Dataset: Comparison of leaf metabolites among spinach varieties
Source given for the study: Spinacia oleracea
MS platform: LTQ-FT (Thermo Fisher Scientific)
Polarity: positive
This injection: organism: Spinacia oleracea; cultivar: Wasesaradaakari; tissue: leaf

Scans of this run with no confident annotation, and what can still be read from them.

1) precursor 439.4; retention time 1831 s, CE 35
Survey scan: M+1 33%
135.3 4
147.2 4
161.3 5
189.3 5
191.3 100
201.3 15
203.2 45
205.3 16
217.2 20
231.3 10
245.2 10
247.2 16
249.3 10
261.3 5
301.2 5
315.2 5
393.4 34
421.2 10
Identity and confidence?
Ion formula probably C30H47O2+. The call may need more than this one scan.

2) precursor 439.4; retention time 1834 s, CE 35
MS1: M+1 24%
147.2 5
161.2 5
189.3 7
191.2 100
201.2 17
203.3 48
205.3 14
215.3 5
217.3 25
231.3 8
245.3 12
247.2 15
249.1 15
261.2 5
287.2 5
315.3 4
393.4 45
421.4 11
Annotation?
Ion formula probably C30H47O2+. The call may need more than this one scan.

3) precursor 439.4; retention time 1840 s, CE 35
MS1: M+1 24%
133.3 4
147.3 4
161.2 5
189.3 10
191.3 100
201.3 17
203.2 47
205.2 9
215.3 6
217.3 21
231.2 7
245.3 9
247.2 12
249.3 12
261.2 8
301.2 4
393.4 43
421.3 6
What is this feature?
Ion formula probably C30H47O2+. The call may need more than this one scan.

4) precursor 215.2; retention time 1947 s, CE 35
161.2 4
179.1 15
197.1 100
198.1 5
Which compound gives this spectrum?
Ion formula probably C12H23O3+. The call may need more than this one scan.

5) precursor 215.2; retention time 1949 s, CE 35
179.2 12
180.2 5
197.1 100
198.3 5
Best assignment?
Ion formula probably C12H23O3+. The call may need more than this one scan.

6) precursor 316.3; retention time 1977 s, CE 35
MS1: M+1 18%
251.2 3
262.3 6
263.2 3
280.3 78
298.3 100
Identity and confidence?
Ion formula probably C18H38NO3+. The call may need more than this one scan.

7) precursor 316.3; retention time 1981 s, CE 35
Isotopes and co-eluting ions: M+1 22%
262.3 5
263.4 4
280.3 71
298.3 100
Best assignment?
Ion formula probably C18H38NO3+. The call may need more than this one scan.

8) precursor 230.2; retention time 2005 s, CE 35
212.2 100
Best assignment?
Ion formula probably C14H32NO+. The call may need more than this one scan.

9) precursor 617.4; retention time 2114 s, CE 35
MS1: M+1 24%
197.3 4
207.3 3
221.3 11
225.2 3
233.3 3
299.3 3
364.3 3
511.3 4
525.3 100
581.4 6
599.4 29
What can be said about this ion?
Ion formula probably C40H57O5+. The call may need more than this one scan.

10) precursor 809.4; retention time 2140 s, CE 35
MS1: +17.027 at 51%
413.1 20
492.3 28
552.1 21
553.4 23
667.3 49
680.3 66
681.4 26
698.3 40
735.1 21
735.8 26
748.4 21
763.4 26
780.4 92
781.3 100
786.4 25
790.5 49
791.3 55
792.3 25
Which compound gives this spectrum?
Ion formula probably C38H53N10O10+. The call may need more than this one scan.

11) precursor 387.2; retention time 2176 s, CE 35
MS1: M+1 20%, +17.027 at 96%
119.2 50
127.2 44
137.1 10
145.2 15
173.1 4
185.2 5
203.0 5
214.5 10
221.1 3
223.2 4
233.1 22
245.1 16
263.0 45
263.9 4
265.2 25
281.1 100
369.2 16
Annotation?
Ion formula probably C22H27O6+. The call may need more than this one scan.

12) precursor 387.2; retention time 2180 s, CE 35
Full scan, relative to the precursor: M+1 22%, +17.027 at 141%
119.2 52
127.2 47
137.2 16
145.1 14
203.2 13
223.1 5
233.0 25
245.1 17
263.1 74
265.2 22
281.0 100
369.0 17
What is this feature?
Ion formula probably C22H27O6+. The call may need more than this one scan.

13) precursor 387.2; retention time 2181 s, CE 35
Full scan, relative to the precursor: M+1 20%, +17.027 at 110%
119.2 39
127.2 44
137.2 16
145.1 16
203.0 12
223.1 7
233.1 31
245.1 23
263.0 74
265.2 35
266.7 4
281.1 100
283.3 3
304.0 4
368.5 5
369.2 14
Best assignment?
Ion formula probably C22H27O6+. The call may need more than this one scan.

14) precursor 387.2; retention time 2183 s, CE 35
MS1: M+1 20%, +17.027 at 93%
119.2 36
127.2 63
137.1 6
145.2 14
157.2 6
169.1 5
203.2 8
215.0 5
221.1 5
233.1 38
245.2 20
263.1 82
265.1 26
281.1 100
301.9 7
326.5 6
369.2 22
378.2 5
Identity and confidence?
Ion formula probably C22H27O6+. The call may need more than this one scan.

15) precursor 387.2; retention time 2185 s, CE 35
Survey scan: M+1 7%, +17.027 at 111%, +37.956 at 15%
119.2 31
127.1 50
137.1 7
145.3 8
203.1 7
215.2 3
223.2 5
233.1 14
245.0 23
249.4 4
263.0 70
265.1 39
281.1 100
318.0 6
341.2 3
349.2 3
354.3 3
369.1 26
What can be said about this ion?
Ion formula probably C22H27O6+. The call may need more than this one scan.

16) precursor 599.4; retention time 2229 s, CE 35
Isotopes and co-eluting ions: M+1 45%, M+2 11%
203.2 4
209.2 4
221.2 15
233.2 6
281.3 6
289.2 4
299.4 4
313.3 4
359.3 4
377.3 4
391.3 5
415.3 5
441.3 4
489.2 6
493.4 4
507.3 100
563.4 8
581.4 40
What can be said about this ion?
Ion formula probably C40H55O4+. The call may need more than this one scan.

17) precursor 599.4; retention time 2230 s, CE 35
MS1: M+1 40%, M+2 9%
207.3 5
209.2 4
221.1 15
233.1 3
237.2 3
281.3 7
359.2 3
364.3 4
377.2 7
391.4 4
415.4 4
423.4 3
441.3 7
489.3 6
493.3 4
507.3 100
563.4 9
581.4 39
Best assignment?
Ion formula probably C40H55O4+. The call may need more than this one scan.

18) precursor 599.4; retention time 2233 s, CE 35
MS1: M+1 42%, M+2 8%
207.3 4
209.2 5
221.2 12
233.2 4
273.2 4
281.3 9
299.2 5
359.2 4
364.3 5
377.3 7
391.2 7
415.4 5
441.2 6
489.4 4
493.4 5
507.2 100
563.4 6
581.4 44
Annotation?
Ion formula probably C40H55O4+. The call may need more than this one scan.

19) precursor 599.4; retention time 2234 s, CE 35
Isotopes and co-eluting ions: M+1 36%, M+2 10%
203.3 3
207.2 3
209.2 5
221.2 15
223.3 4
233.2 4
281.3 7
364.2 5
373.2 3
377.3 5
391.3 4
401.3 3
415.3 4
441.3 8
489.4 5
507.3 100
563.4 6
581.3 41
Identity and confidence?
Ion formula probably C40H55O4+. The call may need more than this one scan.

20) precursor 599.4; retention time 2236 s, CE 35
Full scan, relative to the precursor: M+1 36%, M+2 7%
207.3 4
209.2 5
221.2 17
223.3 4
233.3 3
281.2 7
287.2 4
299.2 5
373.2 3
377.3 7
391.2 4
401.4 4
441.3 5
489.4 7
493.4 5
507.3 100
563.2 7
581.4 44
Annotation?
Ion formula probably C40H55O4+. The call may need more than this one scan.

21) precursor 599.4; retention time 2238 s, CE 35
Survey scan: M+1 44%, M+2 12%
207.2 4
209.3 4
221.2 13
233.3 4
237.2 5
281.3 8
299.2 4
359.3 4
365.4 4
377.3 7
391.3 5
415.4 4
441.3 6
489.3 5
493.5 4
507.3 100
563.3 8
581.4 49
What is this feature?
Ion formula probably C40H55O4+. The call may need more than this one scan.

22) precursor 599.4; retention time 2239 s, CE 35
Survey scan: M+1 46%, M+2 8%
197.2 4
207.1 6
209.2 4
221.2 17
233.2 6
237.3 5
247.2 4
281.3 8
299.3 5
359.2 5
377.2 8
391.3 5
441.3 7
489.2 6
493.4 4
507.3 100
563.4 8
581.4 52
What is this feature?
Ion formula probably C40H55O4+. The call may need more than this one scan. (p = 0.80)

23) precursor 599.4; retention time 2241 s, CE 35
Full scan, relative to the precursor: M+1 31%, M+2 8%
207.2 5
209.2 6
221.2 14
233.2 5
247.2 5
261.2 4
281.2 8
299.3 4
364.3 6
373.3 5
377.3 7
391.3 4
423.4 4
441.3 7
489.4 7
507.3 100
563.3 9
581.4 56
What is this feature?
Ion formula probably C40H55O4+. The call may need more than this one scan.

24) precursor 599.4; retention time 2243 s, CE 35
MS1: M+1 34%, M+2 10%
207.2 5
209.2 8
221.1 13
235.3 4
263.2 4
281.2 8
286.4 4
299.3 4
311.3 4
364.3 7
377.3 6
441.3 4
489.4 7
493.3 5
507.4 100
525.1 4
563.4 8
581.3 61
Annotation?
Ion formula probably C40H55O4+. The call may need more than this one scan. (p = 0.80)

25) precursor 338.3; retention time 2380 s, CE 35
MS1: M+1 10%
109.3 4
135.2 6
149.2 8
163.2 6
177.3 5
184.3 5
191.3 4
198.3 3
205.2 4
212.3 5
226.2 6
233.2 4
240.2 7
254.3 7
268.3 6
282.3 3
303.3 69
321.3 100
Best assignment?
Ion formula probably C22H44NO+. The call may need more than this one scan.
